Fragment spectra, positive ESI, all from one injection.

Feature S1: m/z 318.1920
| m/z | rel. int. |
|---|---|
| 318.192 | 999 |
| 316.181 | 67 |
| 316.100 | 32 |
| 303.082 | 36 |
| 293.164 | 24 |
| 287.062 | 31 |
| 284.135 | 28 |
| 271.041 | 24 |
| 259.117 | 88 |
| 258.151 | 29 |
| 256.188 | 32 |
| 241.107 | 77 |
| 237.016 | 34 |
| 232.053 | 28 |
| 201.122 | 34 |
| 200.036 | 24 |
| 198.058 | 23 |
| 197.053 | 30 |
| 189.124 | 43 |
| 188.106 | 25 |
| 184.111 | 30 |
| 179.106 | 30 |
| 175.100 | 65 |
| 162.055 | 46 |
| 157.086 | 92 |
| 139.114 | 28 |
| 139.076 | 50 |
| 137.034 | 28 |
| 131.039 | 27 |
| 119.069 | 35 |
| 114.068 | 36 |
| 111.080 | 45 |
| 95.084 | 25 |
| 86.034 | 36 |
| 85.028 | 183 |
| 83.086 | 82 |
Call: Ion C15H28NO6+, likely [M+H]+ of C15H27NO6; structure open. Elutes at 202 s.

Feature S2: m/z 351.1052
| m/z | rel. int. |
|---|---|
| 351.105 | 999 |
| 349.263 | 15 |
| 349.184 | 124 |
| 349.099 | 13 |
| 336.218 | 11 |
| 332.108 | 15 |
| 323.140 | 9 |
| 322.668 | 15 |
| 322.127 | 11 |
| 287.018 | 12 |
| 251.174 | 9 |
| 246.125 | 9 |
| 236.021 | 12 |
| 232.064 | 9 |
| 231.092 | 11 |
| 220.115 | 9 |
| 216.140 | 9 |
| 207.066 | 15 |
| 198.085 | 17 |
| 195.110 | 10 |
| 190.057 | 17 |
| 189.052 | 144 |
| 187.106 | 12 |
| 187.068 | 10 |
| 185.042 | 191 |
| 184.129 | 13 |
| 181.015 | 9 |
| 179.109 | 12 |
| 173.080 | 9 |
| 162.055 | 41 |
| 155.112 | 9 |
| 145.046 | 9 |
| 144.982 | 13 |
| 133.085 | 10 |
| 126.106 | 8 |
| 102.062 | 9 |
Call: Ion C15H20NaO8+, likely [M+Na]+ of C15H20O8; structure open. Elutes at 203 s.
Annotated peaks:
  m/z 133.085 C6H13O3+
  m/z 145.046 C4H10NaO4+
  m/z 185.042 C6H10NaO5+ (loss of C9H10O3)
  m/z 189.052 C9H10NaO3+ (loss of C6H10O5)
  m/z 207.066 C11H11O4+ (loss of C4H9NaO4)
  m/z 351.105 C15H20NaO8+ (precursor)

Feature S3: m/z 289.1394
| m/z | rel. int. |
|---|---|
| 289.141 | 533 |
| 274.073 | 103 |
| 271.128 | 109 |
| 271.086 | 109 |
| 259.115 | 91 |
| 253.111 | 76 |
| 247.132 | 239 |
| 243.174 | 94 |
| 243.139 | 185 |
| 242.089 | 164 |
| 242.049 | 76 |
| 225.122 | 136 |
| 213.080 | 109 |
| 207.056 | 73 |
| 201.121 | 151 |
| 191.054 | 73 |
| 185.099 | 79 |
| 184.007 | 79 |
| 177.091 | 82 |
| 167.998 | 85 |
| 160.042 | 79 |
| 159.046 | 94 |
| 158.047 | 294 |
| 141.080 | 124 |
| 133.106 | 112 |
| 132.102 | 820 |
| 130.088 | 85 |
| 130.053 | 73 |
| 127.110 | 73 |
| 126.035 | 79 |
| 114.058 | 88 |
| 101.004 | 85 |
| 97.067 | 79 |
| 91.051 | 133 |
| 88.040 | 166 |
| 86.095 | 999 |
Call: Ion C12H21N2O6+, likely [M+H]+ of C12H20N2O6; structure open. Class: Carboxylic acids and derivatives. Elutes at 203 s.
Annotated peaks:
  m/z 86.095 C5H12N+
  m/z 88.040 C3H6NO2+
  m/z 91.051 C2H7N2O2+ (loss of C10H14O4)
  m/z 132.102 C6H14NO2+ (loss of C6H7NO4)
  m/z 177.091 C11H13O2+ (loss of CH8N2O4)
  m/z 191.054 C7H11O6+ (loss of C5H10N2)
  m/z 225.122 C11H17N2O3+ (loss of CH2O2 + H2O)
  m/z 271.128 C12H19N2O5+ (loss of H2O)
  m/z 289.141 C12H21N2O6+ (precursor)

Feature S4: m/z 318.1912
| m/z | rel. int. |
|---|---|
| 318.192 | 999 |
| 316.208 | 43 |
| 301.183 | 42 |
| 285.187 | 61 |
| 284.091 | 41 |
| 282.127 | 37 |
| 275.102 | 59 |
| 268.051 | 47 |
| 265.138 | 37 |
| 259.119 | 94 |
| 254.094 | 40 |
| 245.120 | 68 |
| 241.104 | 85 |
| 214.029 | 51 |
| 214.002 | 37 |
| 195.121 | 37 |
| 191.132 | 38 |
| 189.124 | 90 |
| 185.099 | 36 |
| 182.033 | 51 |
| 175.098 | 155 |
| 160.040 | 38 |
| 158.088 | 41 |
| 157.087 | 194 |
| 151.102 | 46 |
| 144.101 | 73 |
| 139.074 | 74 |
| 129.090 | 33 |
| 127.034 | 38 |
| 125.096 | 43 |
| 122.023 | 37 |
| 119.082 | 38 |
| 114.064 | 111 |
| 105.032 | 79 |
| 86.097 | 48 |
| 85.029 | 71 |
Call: Best ion formula, uncertain: C15H28NO6+. A better scan would help confirm this. Elutes at 203 s.

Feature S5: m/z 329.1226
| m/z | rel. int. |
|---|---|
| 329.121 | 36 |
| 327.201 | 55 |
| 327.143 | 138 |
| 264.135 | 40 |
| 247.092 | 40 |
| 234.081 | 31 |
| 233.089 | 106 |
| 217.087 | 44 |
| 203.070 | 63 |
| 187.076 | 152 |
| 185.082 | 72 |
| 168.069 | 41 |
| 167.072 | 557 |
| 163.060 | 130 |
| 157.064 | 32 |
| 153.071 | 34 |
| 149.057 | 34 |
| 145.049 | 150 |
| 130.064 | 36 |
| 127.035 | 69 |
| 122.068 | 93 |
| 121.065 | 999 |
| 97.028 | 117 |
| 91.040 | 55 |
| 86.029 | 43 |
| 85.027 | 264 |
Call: Ion C15H21O8+, likely [M+H]+ of C15H20O8; structure open. Elutes at 204 s.
Annotated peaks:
  m/z 85.027 C4H5O2+
  m/z 97.028 C5H5O2+
  m/z 121.065 C8H9O+
  m/z 145.049 C6H9O4+ (loss of C9H12O4)
  m/z 163.060 C6H11O5+ (loss of C9H10O3)
  m/z 167.072 C9H11O3+ (loss of C6H10O5)
  m/z 185.082 C9H13O4+ (loss of C6H8O4)
  m/z 187.076 C12H11O2+ (loss of C3H10O6)
  m/z 203.070 C12H11O3+ (loss of C3H10O5)
  m/z 217.087 C13H13O3+ (loss of C2H8O5)
  m/z 329.121 C15H21O8+ (precursor)

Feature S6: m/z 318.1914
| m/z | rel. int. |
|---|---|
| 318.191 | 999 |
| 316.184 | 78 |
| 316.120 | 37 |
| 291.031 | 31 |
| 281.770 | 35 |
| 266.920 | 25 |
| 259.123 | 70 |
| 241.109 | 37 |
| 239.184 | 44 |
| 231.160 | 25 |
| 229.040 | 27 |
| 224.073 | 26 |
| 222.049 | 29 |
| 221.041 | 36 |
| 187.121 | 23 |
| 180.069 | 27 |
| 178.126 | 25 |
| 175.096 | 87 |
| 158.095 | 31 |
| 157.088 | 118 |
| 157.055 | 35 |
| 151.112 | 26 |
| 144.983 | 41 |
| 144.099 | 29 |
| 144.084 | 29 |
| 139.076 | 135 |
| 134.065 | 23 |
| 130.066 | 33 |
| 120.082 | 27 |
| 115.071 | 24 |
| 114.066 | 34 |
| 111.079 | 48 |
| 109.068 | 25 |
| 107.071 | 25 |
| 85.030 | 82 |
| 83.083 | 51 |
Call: Ion C15H28NO6+, likely [M+H]+ of C15H27NO6; structure open. Elutes at 206 s.

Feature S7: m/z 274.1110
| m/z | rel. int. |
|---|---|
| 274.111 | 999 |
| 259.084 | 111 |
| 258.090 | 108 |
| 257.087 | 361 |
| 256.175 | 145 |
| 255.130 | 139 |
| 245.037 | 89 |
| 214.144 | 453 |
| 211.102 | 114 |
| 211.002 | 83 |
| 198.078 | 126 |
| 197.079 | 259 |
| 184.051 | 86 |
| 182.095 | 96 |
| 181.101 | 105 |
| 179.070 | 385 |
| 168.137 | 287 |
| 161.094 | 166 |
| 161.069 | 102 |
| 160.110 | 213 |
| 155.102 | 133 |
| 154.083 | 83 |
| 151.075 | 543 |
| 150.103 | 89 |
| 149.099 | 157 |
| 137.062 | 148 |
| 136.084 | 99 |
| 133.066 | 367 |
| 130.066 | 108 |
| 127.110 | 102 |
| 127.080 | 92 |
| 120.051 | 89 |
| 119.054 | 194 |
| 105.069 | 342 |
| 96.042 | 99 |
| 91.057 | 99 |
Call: Best ion formula, uncertain: C12H20NO4S+. Elutes at 206 s.
Annotated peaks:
  m/z 91.057 C4H11S+ (loss of C8H9NO4)
  m/z 105.069 C8H9+ (loss of C4H11NO4S)
  m/z 119.054 C5H11OS+ (loss of C7H9NO3)
  m/z 130.066 C9H8N+ (loss of C3H12O4S)
  m/z 133.066 C9H9O+ (loss of C3H11NO3S)
  m/z 137.062 C5H13O2S+ (loss of C7H7NO2)
  m/z 149.099 C7H17OS+ (loss of C5H3NO3)
  m/z 151.075 C9H11O2+ (loss of C3H9NO2S)
  m/z 168.137 C10H18NO+ (loss of C2H2O3S)
  m/z 179.070 C10H11O3+ (loss of C2H9NOS)
  m/z 197.079 C10H13O4+ (loss of C2H7NS)
  m/z 198.078 C9H12NO4+ (loss of C3H8S)
  m/z 214.144 C11H20NO3+ (loss of COS)
  m/z 274.111 C12H20NO4S+ (precursor)

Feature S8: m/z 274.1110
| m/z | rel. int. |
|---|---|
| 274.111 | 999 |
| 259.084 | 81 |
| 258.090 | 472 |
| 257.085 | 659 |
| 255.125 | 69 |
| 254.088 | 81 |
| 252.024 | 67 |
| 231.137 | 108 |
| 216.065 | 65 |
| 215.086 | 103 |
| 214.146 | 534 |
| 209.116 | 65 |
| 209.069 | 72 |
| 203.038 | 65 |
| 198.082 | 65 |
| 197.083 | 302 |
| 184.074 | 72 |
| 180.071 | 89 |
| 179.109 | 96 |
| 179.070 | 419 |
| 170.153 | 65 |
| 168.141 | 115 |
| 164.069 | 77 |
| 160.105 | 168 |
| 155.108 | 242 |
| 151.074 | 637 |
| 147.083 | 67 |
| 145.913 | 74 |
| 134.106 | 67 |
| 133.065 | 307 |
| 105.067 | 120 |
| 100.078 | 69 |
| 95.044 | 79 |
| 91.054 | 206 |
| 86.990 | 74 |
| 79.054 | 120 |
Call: Best ion formula, uncertain: C12H20NO4S+. Elutes at 206 s.
Annotated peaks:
  m/z 79.054 C6H7+ (loss of C6H13NO4S)
  m/z 86.990 C3H3OS+ (loss of C9H17NO3)
  m/z 91.054 C7H7+ (loss of C5H13NO4S)
  m/z 133.065 C9H9O+ (loss of C3H11NO3S)
  m/z 147.083 C7H15OS+ (loss of C5H5NO3)
  m/z 151.074 C9H11O2+ (loss of C3H9NO2S)
  m/z 155.108 C9H15O2+ (loss of C3H5NO2S)
  m/z 170.153 C10H20NO+ (loss of C2O3S)
  m/z 179.070 C10H11O3+ (loss of C2H9NOS)
  m/z 184.074 C12H10NO+ (loss of H10O3S)
  m/z 197.083 C7H17O4S+ (loss of C5H3N)
  m/z 203.038 C8H11O4S+ (loss of C4H9N)
  m/z 209.116 C12H17O3+ (loss of H3NOS)
  m/z 257.085 C12H17O4S+ (loss of NH3)
  m/z 274.111 C12H20NO4S+ (precursor)

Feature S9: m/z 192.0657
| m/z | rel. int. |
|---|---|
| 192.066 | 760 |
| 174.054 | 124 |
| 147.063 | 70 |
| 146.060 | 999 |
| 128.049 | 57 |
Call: Tentatively (2-oxo-2,3-dihydro-1H-indol-3-yl)acetic acid, O=C(O)CC1C(O)=Nc2ccccc21 or a related isomer (C10H9NO3, [M+H]+). Class: Indoles and derivatives. Elutes at 209 s.
Candidates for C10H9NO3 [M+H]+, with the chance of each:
  (2-oxo-2,3-dihydro-1H-indol-3-yl)acetic acid, O=C(O)CC1C(O)=Nc2ccccc21 (0.39)
  4-hydroxy-1,2-dihydroquinoline-2-carboxylic acid, O=C(O)C1C=C(O)c2ccccc2N1 (0.03)
  not listed (0.58)
Annotated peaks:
  m/z 128.049 C9H6N+ (loss of CH2O2 + H2O)
  m/z 146.060 C9H8NO+ (loss of CH2O2)
  m/z 174.054 C10H8NO2+ (loss of H2O)
  m/z 192.066 C10H10NO3+ (precursor)

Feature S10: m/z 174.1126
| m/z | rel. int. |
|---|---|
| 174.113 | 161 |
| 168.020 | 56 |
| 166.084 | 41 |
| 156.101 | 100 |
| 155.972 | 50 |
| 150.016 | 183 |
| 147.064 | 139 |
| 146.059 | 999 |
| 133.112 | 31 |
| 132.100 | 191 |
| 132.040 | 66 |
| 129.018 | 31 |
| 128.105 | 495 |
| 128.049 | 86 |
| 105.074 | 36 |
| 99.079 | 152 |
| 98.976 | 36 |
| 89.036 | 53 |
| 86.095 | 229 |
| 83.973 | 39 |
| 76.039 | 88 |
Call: The ion is C8H16NO3+. A better scan would help confirm this. Some main peaks are unassigned, so the spectrum may be mixed. Elutes at 211 s.

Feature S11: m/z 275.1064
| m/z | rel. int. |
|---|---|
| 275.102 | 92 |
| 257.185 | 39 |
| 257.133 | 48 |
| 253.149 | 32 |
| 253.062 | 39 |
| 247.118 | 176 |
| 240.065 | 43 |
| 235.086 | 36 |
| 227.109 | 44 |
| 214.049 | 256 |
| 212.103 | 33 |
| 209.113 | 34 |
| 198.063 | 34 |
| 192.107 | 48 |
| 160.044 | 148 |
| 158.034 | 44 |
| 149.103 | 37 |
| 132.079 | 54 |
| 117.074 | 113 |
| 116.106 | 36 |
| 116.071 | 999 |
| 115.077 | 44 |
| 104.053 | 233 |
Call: Formula candidates: C11H19N2O4S+ (score 0.14, explains 54%). By mass alone: 116.071 C5H10NO2+. Elutes at 211 s.

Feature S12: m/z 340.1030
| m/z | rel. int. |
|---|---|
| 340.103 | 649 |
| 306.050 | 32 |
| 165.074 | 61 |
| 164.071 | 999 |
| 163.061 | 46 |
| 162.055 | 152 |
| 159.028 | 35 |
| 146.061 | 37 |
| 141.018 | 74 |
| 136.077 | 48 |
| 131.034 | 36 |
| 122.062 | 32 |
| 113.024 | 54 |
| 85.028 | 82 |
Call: Ion C15H18NO8+, likely [M+H]+ of C15H17NO8; structure open. Class: Organooxygen compounds. Elutes at 212 s.
Candidates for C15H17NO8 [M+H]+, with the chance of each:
  C=CC(=O)Nc1ccc(OC2OC(C(=O)O)C(O)C(O)C2O)cc1 (0.05)
  6-Hydroxy-5-methoxyindole glucuronide, COc1cc2cc[nH]c2cc1OC1OC(C(=O)O)C(O)C(O)C1O (0.05)
  5-Hydroxy-6-methoxyindole glucuronide, COc1cc2[nH]ccc2cc1OC1OC(C(=O)O)C(O)C(O)C1O (0.04)
  not listed (0.86)
Annotated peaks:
  m/z 85.028 C4H5O2+
  m/z 113.024 C5H5O3+
  m/z 136.077 C8H10NO+
  m/z 141.018 C6H5O4+ (loss of C9H13NO4)
  m/z 162.055 C9H8NO2+ (loss of C6H10O6)
  m/z 164.071 C9H10NO2+ (loss of C6H8O6)
  m/z 340.103 C15H18NO8+ (precursor)

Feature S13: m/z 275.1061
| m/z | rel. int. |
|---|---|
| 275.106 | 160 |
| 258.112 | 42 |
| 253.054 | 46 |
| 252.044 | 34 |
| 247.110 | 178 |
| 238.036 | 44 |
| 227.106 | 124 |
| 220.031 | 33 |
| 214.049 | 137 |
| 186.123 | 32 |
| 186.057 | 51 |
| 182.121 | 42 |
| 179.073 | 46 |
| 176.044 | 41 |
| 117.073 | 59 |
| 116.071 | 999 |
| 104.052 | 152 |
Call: Best ion formula, uncertain: C11H19N2O4S+. Class: Carboxylic acids and derivatives. Elutes at 213 s.
Annotated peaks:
  m/z 104.052 C4H10NS+ (loss of C7H9NO4)
  m/z 116.071 C5H10NO2+ (loss of C6H9NO2S)
  m/z 179.073 C7H15O3S+ (loss of C4H4N2O)
  m/z 247.110 C10H19N2O3S+ (loss of CO)
  m/z 275.106 C11H19N2O4S+ (precursor)

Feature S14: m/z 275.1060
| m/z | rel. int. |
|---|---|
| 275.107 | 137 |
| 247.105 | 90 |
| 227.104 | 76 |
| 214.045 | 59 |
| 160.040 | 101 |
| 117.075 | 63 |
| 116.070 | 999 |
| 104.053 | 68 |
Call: Best ion formula, uncertain: C11H19N2O4S+. Class: Carboxylic acids and derivatives. Elutes at 214 s.
Annotated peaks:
  m/z 104.053 C4H10NS+ (loss of C7H9NO4)
  m/z 116.070 C5H10NO2+ (loss of C6H9NO2S)
  m/z 160.040 C9H6NO2+ (loss of C2H13NO2S)
  m/z 227.104 C10H15N2O4+ (loss of CH4S)
  m/z 275.107 C11H19N2O4S+ (precursor)

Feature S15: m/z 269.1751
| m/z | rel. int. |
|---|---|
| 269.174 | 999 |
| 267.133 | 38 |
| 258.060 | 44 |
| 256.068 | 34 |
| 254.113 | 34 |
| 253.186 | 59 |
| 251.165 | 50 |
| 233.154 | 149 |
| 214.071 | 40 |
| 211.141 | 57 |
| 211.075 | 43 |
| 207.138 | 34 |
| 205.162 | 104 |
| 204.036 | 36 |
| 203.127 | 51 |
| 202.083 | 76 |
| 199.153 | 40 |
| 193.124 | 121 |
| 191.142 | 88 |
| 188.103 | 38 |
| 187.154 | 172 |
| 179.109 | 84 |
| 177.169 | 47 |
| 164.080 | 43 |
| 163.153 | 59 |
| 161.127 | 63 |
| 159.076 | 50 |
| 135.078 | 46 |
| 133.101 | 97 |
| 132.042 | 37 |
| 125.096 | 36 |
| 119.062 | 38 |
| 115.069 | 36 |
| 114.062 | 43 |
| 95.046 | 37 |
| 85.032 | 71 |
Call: The ion is C15H25O4+. Elutes at 216 s.

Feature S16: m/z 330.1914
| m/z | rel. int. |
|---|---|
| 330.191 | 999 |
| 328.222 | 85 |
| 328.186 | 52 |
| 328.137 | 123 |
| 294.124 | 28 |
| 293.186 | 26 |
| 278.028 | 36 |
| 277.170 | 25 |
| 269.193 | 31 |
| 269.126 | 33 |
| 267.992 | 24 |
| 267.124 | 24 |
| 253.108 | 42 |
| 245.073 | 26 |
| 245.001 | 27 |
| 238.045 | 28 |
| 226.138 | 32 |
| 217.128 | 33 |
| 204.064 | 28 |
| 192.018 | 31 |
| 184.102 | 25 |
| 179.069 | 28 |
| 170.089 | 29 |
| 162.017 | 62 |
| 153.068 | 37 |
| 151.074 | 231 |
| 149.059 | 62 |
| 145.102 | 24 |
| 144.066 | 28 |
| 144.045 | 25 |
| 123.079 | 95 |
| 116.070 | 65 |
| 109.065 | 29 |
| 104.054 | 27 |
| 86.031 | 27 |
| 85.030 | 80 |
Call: Best ion formula, uncertain: C16H28NO6+. A better scan would help confirm this. Elutes at 216 s.

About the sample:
Organism: Mus musculus
Mass spectrometer: Bruker impact HD (Q-TOF)
Preparation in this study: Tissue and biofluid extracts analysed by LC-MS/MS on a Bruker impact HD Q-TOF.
This injection: material: urine; treatment: poly(I:C) (maternal immune stimulation); time: embryonic day 17.5
Study: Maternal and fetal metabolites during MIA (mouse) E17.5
